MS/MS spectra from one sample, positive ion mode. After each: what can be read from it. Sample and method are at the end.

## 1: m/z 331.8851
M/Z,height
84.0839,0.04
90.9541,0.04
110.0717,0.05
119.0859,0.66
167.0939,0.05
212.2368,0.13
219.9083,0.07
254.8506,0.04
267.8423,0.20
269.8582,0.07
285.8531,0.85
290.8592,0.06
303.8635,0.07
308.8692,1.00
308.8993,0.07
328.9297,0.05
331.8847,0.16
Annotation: Reads as inorganic or metal-containing ion. A better scan would help confirm this. (p = 0.78). RT = 11.9 min

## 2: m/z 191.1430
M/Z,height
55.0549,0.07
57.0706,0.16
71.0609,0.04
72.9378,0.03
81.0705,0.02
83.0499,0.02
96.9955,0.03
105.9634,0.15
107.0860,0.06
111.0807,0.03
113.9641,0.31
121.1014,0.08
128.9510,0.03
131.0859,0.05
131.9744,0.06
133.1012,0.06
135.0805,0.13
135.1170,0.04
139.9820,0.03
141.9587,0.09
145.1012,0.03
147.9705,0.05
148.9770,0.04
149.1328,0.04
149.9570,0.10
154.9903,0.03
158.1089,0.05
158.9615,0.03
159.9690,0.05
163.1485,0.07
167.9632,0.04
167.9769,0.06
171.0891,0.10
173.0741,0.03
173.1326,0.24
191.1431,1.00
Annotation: Tentative composition C13H19O+. RT = 12.0 min

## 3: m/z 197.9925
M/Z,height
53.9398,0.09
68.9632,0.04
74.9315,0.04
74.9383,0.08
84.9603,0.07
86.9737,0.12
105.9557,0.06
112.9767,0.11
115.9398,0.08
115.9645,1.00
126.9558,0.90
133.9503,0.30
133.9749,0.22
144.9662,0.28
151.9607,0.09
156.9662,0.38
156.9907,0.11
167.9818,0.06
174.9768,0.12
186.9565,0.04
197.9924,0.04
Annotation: Reads as inorganic or metal-containing ion. (p = 0.80). RT = 12.0 min

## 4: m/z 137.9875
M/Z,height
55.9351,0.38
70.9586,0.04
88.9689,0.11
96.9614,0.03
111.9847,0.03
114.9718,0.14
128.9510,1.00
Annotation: Reads as inorganic or metal-containing ion. (p = 0.80). RT = 12.0 min

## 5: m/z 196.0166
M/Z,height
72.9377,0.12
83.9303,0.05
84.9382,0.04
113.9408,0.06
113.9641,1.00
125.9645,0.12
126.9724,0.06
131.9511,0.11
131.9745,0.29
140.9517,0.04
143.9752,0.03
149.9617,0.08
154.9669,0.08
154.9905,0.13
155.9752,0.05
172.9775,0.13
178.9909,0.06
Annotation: Reads as inorganic or metal-containing ion. (p = 0.80). RT = 11.9 min

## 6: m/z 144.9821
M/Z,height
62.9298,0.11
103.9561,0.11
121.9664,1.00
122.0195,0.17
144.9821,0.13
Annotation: Reads as inorganic or metal-containing ion. (p = 0.80). RT = 11.9 min

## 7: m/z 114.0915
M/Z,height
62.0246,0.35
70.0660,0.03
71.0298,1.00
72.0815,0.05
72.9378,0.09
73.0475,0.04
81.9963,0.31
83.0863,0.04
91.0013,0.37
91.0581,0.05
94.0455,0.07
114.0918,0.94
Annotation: Tentative composition C6H12NO+. This spectrum alone may not be enough to confirm it. Some main peaks are unassigned, so the spectrum may be mixed. RT = 11.9 min

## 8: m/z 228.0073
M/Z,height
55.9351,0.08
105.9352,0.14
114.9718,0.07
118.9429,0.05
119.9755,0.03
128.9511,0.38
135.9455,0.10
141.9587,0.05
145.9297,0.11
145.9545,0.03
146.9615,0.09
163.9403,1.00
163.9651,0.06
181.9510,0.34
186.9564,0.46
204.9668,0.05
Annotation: Reads as inorganic or metal-containing ion. (p = 0.80). RT = 11.9 min

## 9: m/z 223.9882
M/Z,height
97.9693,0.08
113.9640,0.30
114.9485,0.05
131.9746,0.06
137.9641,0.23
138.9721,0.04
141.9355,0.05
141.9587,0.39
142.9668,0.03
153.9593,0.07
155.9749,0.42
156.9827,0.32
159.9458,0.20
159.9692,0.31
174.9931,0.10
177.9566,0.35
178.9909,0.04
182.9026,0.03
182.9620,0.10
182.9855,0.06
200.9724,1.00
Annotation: Reads as inorganic or metal-containing ion. (p = 0.80). RT = 11.9 min

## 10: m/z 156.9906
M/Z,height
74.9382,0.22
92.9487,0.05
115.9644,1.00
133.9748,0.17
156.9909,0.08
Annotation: Reads as inorganic or metal-containing ion. (p = 0.80). RT = 11.9 min

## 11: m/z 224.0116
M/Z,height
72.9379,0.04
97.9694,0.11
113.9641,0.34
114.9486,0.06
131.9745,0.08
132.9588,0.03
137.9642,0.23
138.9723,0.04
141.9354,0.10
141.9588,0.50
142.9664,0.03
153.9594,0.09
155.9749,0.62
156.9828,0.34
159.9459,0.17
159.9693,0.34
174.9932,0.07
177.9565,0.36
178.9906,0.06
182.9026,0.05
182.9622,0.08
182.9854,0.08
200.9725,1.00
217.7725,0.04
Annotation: Reads as inorganic or metal-containing ion. (p = 0.80). RT = 11.9 min

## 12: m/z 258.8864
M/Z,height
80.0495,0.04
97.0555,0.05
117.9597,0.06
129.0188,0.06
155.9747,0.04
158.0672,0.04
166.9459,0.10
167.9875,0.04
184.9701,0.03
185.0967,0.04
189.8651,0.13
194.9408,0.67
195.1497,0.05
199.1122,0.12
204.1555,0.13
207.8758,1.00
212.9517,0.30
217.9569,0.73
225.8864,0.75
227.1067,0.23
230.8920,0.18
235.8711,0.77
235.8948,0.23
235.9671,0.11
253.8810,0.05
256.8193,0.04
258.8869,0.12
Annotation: Reads as inorganic or metal-containing ion. (p = 0.80). RT = 11.9 min

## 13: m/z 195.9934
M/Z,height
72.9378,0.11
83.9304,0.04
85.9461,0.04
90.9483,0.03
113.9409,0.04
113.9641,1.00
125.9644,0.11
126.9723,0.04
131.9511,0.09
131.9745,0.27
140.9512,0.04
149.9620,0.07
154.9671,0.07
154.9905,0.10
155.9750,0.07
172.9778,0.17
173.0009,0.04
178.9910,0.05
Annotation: Reads as inorganic or metal-containing ion. (p = 0.80). RT = 11.9 min

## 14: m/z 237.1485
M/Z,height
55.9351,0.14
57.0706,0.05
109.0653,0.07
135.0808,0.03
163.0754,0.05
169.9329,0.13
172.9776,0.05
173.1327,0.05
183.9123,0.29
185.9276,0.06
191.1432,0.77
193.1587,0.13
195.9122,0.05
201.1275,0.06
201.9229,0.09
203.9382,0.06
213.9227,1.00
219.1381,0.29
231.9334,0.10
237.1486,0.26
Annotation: Ion formula C14H21O3+; adduct and structure open. A better scan would help confirm this. RT = 12.0 min

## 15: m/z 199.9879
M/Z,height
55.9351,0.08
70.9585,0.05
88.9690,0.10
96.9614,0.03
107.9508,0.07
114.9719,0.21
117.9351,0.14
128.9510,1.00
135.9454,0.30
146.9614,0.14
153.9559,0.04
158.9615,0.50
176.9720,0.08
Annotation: Reads as inorganic or metal-containing ion. (p = 0.80). RT = 12.0 min

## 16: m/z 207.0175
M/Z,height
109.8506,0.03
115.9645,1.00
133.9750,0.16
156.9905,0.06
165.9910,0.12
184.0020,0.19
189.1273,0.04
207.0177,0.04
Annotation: Reads as inorganic or metal-containing ion. (p = 0.80). RT = 11.9 min

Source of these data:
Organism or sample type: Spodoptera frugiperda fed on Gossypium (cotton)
Acquired on: Q Exactive
Preparation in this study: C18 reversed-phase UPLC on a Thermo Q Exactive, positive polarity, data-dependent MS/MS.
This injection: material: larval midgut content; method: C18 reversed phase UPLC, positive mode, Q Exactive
Dataset: Massive Cotton pos gutcontent faeces
